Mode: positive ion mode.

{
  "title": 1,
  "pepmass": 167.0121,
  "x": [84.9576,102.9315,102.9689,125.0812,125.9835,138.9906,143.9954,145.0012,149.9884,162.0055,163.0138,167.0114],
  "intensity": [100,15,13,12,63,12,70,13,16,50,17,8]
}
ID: Reads as inorganic or metal-containing ion. Observed at 6.9 min.

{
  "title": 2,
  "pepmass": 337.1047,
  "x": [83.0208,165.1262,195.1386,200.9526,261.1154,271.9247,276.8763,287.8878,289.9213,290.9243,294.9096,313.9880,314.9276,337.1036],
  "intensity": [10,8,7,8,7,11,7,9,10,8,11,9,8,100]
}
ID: Best ion formula, uncertain: C20H17O5+. This scan alone may not settle the call. Observed at 6.9 min.

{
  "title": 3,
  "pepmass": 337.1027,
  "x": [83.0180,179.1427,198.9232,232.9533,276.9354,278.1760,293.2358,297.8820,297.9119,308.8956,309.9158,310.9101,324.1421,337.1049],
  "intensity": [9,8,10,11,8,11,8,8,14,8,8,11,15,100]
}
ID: Best ion formula, uncertain: C18H18NaO5+. Another ion of the same compound would help confirm this. Observed at 6.9 min.

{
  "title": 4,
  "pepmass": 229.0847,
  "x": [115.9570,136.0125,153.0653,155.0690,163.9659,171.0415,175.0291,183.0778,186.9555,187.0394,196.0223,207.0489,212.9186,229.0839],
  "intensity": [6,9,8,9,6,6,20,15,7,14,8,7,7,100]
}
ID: Composition C14H13O3+; not identified further. This scan alone may not settle the call. Observed at 7.1 min.

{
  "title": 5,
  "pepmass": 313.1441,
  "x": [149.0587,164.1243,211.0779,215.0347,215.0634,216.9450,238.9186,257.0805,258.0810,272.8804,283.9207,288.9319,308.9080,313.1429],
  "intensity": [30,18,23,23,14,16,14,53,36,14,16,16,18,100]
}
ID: Best ion formula, uncertain: C19H21O4+. Much of the strong signal is not assigned to this ion. Observed at 7.1 min.

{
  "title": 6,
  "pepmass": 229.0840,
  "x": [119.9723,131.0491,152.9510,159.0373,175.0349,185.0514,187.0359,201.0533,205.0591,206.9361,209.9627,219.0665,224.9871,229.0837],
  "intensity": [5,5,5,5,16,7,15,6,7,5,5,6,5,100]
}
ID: Composition C14H13O3+; not identified further. This scan alone may not settle the call. Observed at 7.1 min.

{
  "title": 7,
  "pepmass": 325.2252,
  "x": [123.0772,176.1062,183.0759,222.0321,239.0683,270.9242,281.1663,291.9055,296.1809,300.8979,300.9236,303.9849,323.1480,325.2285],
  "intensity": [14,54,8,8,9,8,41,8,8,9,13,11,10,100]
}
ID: Best ion formula, uncertain: C21H29N2O+. Observed at 7.2 min.

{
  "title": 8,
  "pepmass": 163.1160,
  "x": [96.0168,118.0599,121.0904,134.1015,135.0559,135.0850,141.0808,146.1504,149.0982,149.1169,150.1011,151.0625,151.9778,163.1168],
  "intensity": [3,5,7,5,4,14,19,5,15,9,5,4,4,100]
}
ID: Mass differences fit C2H4 to 135.0850. No confident formula. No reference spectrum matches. Observed at 7.3 min.

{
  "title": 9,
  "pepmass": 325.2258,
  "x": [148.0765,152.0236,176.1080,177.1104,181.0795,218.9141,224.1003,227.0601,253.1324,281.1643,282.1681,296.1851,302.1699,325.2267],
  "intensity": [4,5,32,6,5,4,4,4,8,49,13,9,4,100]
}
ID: Best ion formula, uncertain: C21H29N2O+. Observed at 7.3 min.
Peaks:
- m/z 325.2267 C21H29N2O+ precursor
- m/z 281.1643 C18H21N2O+ loss of C3H8
- m/z 253.1324 C16H17N2O+ loss of C5H12
- m/z 176.1080 C11H14NO+ loss of C10H15N
- m/z 148.0765 C9H10NO+ loss of C12H19N

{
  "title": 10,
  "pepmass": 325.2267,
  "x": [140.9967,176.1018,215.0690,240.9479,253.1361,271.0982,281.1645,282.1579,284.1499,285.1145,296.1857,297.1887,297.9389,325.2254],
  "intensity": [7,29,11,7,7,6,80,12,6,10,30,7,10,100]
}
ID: Best ion formula, uncertain: C21H29N2O+. Likely class: Benzene and substituted derivatives. Observed at 7.3 min.
Peaks:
- m/z 325.2254 C21H29N2O+ precursor
- m/z 281.1645 C18H21N2O+ loss of C3H8

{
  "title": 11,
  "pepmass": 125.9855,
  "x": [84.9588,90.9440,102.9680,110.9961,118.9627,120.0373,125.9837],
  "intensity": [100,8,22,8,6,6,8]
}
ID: Probably not a sample metabolite as such: calcium adduct ion, CaC3H4NO2+. Observed at 7.3 min.

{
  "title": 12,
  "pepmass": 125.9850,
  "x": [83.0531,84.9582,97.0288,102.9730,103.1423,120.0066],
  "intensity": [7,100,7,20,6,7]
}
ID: Probably not a sample metabolite as such: calcium adduct ion, CaC3H4NO2+. This scan alone may not settle the call. Observed at 7.3 min.

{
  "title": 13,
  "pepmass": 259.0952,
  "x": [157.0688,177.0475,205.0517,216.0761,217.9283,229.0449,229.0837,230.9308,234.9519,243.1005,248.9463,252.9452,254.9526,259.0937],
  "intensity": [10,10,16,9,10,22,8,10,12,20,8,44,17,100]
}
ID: Composition C15H15O4+; not identified further. This scan alone may not settle the call. Much of the strong signal is not assigned to this ion. Observed at 7.4 min.

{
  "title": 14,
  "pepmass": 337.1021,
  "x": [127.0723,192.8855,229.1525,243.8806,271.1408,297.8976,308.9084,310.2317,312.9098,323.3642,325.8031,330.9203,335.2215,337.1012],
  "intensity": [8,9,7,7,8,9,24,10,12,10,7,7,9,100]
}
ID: Best ion formula, uncertain: C18H18NaO5+. Another ion of the same compound would help confirm this. Observed at 7.4 min.

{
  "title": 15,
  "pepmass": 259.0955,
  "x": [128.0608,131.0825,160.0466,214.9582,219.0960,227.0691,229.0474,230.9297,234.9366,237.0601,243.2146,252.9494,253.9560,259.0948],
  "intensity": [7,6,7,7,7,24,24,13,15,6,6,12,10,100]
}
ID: Composition C15H15O4+; not identified further. This scan alone may not settle the call. Observed at 7.5 min.

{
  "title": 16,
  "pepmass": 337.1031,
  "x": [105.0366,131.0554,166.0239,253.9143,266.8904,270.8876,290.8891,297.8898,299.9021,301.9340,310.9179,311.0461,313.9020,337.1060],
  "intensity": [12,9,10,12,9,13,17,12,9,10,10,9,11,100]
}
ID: Best ion formula, uncertain: C18H18NaO5+. Another ion of the same compound would help confirm this. Observed at 7.5 min.

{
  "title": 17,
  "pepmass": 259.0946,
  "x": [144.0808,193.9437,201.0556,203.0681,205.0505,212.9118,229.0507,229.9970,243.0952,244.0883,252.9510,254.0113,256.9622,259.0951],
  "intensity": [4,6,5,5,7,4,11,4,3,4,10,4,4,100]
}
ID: Composition C15H15O4+; not identified further. This scan alone may not settle the call. Observed at 7.5 min.

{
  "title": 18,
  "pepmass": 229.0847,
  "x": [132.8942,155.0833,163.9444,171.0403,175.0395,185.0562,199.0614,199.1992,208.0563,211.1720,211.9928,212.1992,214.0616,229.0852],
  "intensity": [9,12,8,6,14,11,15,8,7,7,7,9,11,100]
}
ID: Composition C14H13O3+; not identified further. This scan alone may not settle the call. Observed at 7.6 min.

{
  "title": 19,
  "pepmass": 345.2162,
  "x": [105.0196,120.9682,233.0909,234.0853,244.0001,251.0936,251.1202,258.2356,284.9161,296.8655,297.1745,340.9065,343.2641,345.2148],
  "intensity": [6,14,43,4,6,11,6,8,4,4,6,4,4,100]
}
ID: Tentatively Bis(2-ethylhexyl) phosphate, CCCCC(CC)COP(=O)(O)OCC(CC)CCCC or a related isomer (C16H35O4P, [M+Na]+). Observed at 7.7 min.

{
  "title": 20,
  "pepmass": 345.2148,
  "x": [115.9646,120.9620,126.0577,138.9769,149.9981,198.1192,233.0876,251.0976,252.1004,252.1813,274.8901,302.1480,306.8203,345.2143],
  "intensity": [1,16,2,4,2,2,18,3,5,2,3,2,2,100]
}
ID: Composition C16H35NaO4P+; not identified further. This scan alone may not settle the call. Observed at 7.7 min.

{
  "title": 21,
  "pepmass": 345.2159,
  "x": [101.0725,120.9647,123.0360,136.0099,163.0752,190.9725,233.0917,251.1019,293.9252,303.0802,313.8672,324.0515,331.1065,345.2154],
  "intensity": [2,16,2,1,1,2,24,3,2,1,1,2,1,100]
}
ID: Likely Bis(2-ethylhexyl) phosphate, CCCCC(CC)COP(=O)(O)OCC(CC)CCCC (C16H35O4P, [M+Na]+). Observed at 7.8 min.
Candidates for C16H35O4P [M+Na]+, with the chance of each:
- Bis(2-ethylhexyl) phosphate, CCCCC(CC)COP(=O)(O)OCC(CC)CCCC 0.86
- none of these 0.14
Peaks:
- m/z 345.2154 C16H35NaO4P+ precursor
- m/z 233.0917 C8H19NaO4P+ loss of C8H16

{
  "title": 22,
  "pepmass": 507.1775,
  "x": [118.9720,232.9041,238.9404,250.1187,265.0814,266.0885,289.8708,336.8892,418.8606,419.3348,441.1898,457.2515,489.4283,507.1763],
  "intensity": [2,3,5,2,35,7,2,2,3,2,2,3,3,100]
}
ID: Best ion formula, uncertain: C30H28NaO6+. This scan alone may not settle the call. Observed at 7.8 min.
Peaks:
- m/z 507.1763 C30H28NaO6+ precursor
- m/z 265.0814 C15H14NaO3+

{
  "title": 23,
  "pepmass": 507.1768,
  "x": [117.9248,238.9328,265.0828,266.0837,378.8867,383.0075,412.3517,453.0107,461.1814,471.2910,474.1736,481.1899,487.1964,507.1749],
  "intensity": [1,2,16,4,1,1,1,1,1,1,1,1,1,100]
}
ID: Best ion formula, uncertain: C30H28NaO6+. This scan alone may not settle the call. Observed at 7.8 min.
Peaks:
- m/z 507.1749 C30H28NaO6+ precursor
- m/z 265.0828 C15H14NaO3+

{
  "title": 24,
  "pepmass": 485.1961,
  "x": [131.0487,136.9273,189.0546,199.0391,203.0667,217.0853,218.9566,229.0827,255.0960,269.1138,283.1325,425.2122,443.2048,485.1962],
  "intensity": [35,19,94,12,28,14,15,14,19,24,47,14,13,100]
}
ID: Best ion formula, uncertain: C30H29O6+. Observed at 7.8 min.
Candidates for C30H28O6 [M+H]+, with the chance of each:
- Thamnosin, COc1cc2oc(=O)ccc2cc1C=CC1(C)CCC(C)=CC1c1cc2ccc(=O)oc2cc1OC 0.30
- COc1cc2oc(=O)ccc2cc1C1C=C(C)CCC1(C)C=Cc1c(OC)ccc2ccc(=O)oc12 0.07
- COc1ccc2ccc(=O)oc2c1C=CC1(C)CCC(C)=CC1c1c(OC)ccc2ccc(=O)oc12 0.05
- none of these 0.58
Peaks:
- m/z 485.1962 C30H29O6+ precursor
- m/z 283.1325 C18H19O3+
- m/z 217.0853 C13H13O3+
- m/z 199.0391 C12H7O3+
- m/z 189.0546 C11H9O3+
- m/z 131.0487 C9H7O+

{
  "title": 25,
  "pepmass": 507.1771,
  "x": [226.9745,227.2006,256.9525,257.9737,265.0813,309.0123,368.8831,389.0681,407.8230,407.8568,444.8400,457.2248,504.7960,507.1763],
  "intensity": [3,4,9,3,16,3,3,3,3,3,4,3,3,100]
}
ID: Best ion formula, uncertain: C30H28NaO6+. This scan alone may not settle the call. Observed at 7.8 min.

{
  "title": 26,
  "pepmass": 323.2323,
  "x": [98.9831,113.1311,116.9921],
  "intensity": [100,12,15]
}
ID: [M+H]+ of C16H35O4P; best candidate, uncertain: Bis(2-ethylhexyl) phosphate, CCCCC(CC)COP(=O)(O)OCC(CC)CCCC. This scan alone may not settle the call. Observed at 7.9 min.
Candidates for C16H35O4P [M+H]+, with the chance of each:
- Bis(2-ethylhexyl) phosphate, CCCCC(CC)COP(=O)(O)OCC(CC)CCCC 0.53
- none of these 0.47
Peaks:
- m/z 113.1311 C8H17+
- m/z 98.9831 H4O4P+

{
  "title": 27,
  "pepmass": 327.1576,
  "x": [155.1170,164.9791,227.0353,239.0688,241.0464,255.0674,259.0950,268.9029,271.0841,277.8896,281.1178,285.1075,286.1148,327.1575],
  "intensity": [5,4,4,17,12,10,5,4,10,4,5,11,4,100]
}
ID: Composition C20H23O4+; not identified further. This scan alone may not settle the call. Observed at 8.0 min.

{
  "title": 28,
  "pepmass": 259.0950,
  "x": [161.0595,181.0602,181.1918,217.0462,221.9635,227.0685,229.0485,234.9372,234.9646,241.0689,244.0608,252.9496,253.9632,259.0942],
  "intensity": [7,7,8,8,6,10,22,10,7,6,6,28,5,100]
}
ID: Composition C15H15O4+; not identified further. This scan alone may not settle the call. Observed at 8.0 min.

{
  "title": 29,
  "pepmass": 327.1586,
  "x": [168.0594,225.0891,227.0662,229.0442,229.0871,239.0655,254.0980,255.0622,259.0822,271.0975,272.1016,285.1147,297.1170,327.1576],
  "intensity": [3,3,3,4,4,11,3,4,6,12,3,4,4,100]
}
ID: C20H23O4+; most likely C20H22O4 as [M+H]+. No structure assigned. Observed at 8.0 min.

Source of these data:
Source: Citrus sinensis
Mass spectrometer: maXis 4G
Preparation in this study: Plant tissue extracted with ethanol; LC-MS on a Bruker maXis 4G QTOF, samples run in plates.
Strain: Temple
Material: Roots
Hlb disease rating: 4
Genotype: rootstock: Cleopatra Mandarin
Data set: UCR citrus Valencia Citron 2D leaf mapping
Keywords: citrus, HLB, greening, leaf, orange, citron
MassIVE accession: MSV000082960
